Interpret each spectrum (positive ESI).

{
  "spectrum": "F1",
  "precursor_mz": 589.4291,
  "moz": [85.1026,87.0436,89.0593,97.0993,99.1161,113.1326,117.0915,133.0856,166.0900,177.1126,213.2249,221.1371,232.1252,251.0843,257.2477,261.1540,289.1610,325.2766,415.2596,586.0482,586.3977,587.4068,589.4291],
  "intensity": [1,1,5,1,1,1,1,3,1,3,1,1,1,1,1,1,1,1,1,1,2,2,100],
  "ion": ["","C4H7O2+","C4H9O2+","","C7H15+","C8H17+","C6H13O2+","","","C8H17O4+","","","","","C16H33O2+","","","","","","","","C30H62NaO9+ precursor"]
}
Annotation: Best ion formula, uncertain: C30H62NaO9+. This scan alone may not settle the call. Estimated probability 0.73. Eluted at 398 s.
Ranked candidates for C30H62O9 [M+Na]+: 24% CCCCCCCCCCCCCCOCCOCCOCCOCCOCCOCCOCCOCCO; 76% not listed

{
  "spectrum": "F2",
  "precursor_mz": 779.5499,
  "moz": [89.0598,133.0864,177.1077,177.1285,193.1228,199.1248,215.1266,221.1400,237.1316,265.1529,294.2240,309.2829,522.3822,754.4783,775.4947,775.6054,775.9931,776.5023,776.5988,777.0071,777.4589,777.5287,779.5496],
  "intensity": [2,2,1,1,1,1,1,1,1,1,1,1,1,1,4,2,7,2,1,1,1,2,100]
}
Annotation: By mass alone: 89.0598 C4H9O2+. Often a marker: 89.0598 (polyethylene glycol unit); isomers are possible. Eluted at 404 s.

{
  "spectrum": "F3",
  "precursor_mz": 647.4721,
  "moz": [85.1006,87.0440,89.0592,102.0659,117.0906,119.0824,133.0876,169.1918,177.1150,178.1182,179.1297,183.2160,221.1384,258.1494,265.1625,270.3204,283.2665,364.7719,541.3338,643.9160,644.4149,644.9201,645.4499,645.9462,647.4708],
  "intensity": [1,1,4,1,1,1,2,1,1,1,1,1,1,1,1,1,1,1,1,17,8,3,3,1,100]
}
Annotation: By mass alone: 89.0592 C4H9O2+, 87.0440 C4H7O2+, 85.1006 C6H13+. Often a marker: 89.0592 (polyethylene glycol unit); isomers are possible. Eluted at 408 s.

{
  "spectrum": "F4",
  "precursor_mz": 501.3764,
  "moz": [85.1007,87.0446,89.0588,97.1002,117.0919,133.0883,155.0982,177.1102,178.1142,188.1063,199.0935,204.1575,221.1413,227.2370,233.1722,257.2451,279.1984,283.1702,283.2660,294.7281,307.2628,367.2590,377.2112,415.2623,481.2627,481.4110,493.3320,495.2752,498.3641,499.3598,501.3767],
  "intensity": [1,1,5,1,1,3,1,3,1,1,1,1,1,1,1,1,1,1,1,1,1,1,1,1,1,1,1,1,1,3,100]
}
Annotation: Best ion formula, uncertain: C26H54NaO7+. This scan alone may not settle the call. Eluted at 400 s.

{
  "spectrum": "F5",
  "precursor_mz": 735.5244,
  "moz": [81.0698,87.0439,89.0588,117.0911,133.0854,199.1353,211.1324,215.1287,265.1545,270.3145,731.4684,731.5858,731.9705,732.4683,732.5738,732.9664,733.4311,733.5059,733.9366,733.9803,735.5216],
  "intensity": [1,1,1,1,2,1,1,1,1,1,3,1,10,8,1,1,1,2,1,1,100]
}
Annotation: Best ion formula, uncertain: C37H76NaO12+. This ion alone may not settle the call. Eluted at 405 s.

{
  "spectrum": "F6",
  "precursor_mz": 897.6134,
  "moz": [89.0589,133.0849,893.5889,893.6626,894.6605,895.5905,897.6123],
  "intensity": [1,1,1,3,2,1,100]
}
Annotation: Best ion formula, uncertain: C44H90NaO16+. This ion alone may not settle the call. Eluted at 408 s.

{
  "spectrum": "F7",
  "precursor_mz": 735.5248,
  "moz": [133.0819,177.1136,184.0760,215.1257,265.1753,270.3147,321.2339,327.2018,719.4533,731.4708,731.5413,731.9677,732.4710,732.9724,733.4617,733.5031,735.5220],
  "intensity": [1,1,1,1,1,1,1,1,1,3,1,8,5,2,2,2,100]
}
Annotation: Best ion formula, uncertain: C37H76NaO12+. This ion alone may not settle the call. Eluted at 405 s.

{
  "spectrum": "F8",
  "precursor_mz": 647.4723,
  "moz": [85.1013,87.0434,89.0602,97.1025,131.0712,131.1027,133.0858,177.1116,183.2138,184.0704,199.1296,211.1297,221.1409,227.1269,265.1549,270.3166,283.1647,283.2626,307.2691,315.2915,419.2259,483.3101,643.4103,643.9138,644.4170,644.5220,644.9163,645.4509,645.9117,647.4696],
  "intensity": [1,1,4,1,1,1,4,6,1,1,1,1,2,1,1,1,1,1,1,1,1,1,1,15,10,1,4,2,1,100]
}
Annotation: By mass alone: 89.0602 C4H9O2+, 85.1013 C6H13+. Often a marker: 89.0602 (polyethylene glycol unit); isomers are possible. Eluted at 407 s.

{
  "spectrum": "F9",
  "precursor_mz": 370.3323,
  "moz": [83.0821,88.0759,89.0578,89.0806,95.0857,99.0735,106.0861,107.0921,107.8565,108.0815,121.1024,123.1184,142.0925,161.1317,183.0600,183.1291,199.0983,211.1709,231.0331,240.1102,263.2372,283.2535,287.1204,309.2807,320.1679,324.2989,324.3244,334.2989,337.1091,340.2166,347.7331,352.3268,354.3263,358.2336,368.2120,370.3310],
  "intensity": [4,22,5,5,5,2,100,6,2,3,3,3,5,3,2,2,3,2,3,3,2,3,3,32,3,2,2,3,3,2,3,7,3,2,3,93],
  "ion": ["","C4H10NO+","","","C7H11+","","C4H12NO2+","","","","","","","","","","","","","","","","","","","","","","","","","","","","","C22H44NO3+ precursor"]
}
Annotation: Ion formula C22H44NO3+; adduct and structure open. This scan alone may not settle the call. Estimated probability 0.94. Eluted at 399 s.

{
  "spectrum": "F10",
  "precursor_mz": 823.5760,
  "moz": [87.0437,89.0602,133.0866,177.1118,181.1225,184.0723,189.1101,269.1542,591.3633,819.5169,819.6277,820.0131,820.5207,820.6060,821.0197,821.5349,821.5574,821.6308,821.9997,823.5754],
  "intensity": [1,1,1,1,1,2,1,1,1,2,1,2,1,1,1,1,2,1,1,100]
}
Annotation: By mass alone: 89.0602 C4H9O2+, 87.0437 C4H7O2+. Often a marker: 89.0602 (polyethylene glycol unit); isomers are possible. Eluted at 404 s.

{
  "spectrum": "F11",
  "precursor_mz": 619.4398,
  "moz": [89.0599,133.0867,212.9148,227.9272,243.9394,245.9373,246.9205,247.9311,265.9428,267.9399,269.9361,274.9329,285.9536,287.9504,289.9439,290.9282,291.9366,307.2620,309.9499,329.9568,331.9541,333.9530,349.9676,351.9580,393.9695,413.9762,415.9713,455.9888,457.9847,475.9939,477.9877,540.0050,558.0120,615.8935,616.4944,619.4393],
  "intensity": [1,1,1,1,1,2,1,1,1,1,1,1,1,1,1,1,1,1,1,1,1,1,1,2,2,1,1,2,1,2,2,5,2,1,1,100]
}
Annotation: Ion formula C31H64NaO10+; adduct and structure open. This ion alone may not settle the call. Eluted at 399 s.

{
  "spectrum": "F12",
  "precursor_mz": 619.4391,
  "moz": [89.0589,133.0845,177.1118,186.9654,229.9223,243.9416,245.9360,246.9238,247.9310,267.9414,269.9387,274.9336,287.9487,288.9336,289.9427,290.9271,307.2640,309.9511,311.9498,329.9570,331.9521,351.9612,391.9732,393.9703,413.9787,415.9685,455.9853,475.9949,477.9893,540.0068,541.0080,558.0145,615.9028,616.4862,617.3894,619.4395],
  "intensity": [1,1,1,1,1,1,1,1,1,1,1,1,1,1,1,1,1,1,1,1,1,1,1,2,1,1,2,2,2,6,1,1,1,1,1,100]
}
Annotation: Ion formula C31H64NaO10+; adduct and structure open. This ion alone may not settle the call. Eluted at 397 s.

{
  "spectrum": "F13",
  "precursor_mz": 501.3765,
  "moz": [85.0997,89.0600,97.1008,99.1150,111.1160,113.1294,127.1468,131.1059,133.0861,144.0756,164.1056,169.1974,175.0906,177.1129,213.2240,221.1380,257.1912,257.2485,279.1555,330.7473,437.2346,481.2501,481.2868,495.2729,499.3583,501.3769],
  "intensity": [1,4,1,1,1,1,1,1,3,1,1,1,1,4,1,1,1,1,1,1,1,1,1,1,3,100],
  "ion": ["","","C7H13+","","C8H15+","","","C7H15O2+","","","","","","","","","C18H25O+","C16H33O2+","","","","","","","","C26H54NaO7+ precursor"]
}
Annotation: Ion C26H54NaO7+, likely [M+Na]+ of C26H54O7; structure open. Estimated probability 0.75. Eluted at 401 s.
Ranked candidates for C26H54O7 [M+Na]+: 30% 3,6,9,12,15,18-Hexaoxadotriacontan-1-ol, CCCCCCCCCCCCCCOCCOCCOCCOCCOCCOCCO; 70% not listed

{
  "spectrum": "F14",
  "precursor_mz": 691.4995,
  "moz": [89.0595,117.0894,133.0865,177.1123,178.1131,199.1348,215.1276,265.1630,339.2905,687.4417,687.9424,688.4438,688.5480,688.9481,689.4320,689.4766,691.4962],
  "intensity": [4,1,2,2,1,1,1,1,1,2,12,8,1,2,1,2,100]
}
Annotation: By mass alone: 89.0595 C4H9O2+. Often a marker: 89.0595 (polyethylene glycol unit); isomers are possible. Eluted at 407 s.

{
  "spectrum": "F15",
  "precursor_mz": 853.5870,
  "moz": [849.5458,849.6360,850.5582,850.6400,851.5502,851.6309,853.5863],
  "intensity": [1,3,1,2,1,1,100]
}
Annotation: Best ion formula, uncertain: C42H86NaO15+. This ion alone may not settle the call. Eluted at 409 s.

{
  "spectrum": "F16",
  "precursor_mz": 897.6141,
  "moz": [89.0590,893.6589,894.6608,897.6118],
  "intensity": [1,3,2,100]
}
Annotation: Best ion formula, uncertain: C44H90NaO16+. This ion alone may not settle the call. Eluted at 409 s.
